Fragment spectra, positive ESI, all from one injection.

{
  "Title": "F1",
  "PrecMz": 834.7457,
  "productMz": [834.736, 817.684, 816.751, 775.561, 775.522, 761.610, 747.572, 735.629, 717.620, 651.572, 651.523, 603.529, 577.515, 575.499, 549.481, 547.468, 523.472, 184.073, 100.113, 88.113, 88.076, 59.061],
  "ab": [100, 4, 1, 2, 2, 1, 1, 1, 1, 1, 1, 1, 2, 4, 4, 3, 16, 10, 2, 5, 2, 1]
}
Low-mass fragments fit 100.113 C6H14N+, 88.113 C5H14N+, 88.076 C4H10NO+, 59.061 C2H7N2+. Retention 9.5 min.

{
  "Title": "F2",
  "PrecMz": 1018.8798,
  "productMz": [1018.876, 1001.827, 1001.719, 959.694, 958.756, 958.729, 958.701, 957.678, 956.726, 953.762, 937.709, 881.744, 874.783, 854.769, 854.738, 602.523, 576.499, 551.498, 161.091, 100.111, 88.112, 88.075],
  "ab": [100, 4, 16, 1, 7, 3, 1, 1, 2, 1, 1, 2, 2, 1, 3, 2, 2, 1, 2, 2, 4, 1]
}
Tentative composition C66H116NO6+. Retention 10.3 min.

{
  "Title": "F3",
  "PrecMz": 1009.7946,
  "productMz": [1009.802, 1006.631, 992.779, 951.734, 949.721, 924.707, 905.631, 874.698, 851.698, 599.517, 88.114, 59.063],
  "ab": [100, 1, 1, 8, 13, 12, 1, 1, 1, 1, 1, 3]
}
Tentative composition C65H105N2O6+. Another ion of the same compound would help confirm this. (p = 0.69). Retention 9.9 min.
Assigned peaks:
- 1009.802: C65H105N2O6+ precursor
- 951.734: C62H97NO6+•
- 949.721: C62H95NO6+•
- 924.707: C60H94NO6+
- 851.698: C57H91N2O3+

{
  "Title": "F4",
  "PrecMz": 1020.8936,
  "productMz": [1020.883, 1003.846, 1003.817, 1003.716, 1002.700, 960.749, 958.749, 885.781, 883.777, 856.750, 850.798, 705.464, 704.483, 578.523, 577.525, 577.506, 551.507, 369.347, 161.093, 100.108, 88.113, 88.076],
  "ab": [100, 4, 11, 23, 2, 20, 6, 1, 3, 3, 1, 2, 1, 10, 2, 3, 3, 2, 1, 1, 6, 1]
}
Tentative composition C66H118NO6+. Retention 10.5 min.

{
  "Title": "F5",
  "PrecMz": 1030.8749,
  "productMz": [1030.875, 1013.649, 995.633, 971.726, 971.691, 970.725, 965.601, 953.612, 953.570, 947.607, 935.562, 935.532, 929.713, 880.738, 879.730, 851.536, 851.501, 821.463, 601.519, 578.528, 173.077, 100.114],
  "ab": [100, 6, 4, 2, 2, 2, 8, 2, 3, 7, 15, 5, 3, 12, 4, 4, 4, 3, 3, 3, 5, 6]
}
Tentative composition C67H116NO6+. This scan alone may not settle the call. Retention 10.3 min.

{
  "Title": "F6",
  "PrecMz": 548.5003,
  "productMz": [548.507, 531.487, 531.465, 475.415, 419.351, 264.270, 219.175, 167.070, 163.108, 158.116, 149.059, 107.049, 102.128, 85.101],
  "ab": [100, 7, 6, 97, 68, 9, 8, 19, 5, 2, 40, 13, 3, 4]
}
Likely Irganox 1076, CCCCCCCCCCCCCCCCCCOC(=O)CCc1cc(C(C)(C)C)c(O)c(C(C)(C)C)c1 or a close isomer (C35H62O3, [M+NH4]+). Class: Fatty Acyls. (p = 0.86). Retention 9.5 min.
Ranked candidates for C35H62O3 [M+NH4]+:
- Irganox 1076, CCCCCCCCCCCCCCCCCCOC(=O)CCc1cc(C(C)(C)C)c(O)c(C(C)(C)C)c1 38%
- octadecyl 3-(2,3-ditert-butyl-4-hydroxyphenyl)propanoate, CCCCCCCCCCCCCCCCCCOC(=O)CCc1ccc(O)c(C(C)(C)C)c1C(C)(C)C 3%
- other 59%
Assigned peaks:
- 548.507: C35H66NO3+ precursor
- 475.415: C31H55O3+
- 419.351: C27H47O3+
- 264.270: C18H34N+
- 219.175: C15H23O+
- 167.070: C9H11O3+
- 149.059: C9H9O2+
- 107.049: C7H7O+
- 85.101: C6H13+

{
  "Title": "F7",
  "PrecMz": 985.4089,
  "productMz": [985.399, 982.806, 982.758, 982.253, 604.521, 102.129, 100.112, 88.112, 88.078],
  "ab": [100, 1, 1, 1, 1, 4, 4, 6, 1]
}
Low-mass fragments fit 102.129 C6H16N+, 100.112 C6H14N+, 88.112 C5H14N+. Retention 10.4 min.

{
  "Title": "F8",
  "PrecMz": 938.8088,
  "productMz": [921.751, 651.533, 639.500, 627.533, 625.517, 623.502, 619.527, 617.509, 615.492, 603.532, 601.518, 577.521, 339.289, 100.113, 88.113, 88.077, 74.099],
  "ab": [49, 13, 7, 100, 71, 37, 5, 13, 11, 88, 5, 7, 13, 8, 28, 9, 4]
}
Tentative composition C60H106NO6+. The selected precursor is its M+2 isotope peak. (p = 0.54). Retention 9.9 min.

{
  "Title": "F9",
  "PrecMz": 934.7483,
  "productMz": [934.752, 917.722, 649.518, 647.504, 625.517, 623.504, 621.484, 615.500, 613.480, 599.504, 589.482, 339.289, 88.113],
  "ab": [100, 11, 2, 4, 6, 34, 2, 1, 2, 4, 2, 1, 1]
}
C59H100NO7+; most likely C59H96O7 as [M+NH4]+. No structure assigned. Class: Glycerolipids. (p = 0.89). Retention 9.5 min.
Assigned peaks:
- 934.752: C59H100NO7+ precursor
- 917.722: C59H97O7+
- 649.518: C43H69O4+
- 647.504: C43H67O4+
- 625.517: C41H69O4+
- 623.504: C41H67O4+
- 621.484: C41H65O4+
- 615.500: C39H67O5+
- 613.480: C39H65O5+
- 599.504: C39H67O4+
- 589.482: C37H65O5+

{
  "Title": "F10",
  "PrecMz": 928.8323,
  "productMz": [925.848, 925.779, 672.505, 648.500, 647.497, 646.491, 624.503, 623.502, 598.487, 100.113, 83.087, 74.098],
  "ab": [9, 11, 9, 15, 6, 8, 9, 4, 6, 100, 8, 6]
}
Tentative composition C59H110NO6+. This scan alone may not settle the call. Retention 10.1 min.

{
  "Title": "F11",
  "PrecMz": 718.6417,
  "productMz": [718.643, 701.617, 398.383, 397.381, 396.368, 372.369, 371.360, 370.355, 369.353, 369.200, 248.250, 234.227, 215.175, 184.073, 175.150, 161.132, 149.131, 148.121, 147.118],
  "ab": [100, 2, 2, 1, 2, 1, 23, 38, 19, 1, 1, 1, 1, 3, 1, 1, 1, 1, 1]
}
Tentative composition C49H82NO2+. The selected precursor is its M+2 isotope peak. Retention 10.5 min.

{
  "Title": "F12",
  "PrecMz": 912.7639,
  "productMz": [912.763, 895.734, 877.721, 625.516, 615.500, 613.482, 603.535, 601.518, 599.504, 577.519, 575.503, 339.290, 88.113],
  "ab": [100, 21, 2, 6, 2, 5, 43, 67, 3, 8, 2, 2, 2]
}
Tentative composition C57H102NO7+. Retention 9.8 min.
Assigned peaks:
- 912.763: C57H102NO7+ precursor
- 895.734: C57H99O7+
- 625.516: C41H69O4+
- 613.482: C39H65O5+
- 603.535: C39H71O4+
- 601.518: C39H69O4+
- 599.504: C39H67O4+
- 577.519: C37H69O4+

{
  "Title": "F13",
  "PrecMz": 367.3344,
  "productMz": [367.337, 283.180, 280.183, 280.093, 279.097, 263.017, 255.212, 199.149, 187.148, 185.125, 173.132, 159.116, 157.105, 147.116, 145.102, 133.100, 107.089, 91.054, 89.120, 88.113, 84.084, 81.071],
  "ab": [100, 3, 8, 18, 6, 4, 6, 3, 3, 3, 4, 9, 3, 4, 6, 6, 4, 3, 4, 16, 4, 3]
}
Tentative composition C27H43+. This scan alone may not settle the call. Retention 9.7 min.

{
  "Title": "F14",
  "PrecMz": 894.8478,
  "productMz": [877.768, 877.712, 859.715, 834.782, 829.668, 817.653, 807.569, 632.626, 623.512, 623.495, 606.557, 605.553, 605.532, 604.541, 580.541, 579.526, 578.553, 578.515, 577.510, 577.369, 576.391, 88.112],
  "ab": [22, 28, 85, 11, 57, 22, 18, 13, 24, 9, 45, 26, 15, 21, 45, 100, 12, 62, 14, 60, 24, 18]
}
Composition C56H112NO6+; not identified further. Retention 10.5 min.

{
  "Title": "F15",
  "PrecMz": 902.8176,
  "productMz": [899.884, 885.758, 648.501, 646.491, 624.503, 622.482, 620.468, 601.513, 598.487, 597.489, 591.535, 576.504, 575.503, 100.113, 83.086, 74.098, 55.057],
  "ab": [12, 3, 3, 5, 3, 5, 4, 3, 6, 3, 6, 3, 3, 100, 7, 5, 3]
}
Tentative composition C57H108NO6+. Retention 10.1 min.

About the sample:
Sample origin: Homo sapiens
Method: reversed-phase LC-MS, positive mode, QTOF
Treatment: peak exercise
Material: plasma
Clinical group: scleroderma with PAH
Study: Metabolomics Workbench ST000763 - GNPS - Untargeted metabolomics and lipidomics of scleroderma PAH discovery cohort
